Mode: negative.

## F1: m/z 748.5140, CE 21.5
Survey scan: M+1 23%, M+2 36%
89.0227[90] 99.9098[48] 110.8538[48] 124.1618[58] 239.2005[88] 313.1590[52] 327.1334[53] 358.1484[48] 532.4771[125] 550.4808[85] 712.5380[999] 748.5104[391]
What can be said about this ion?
Likely the lipid HexCer 34:2;O3 (C40H75NO9, [M+Cl]-). Retention time: 12.0 min.
Peaks:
  m/z 748.5104 precursor
  m/z 712.5380 C40H74NO9- (HCl lost)
  m/z 532.4771 C36H65Cl-•
  m/z 313.1590 C23H21O-

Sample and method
Sample origin: Solanum lycopersicum
Acquired on: Thermo Q Exactive Plus Orbitrap
This injection: method: C30 reversed phase, negative mode; strain: Moneymaker; treatment: hypoxia (48 h waterlogging); material: roots; extract: isopropanol/chloroform/methanol lipid extraction; chromatography: Reversed phase; Thermo Accucore C30 (150 x 2.1mm,2.6um)
Dataset: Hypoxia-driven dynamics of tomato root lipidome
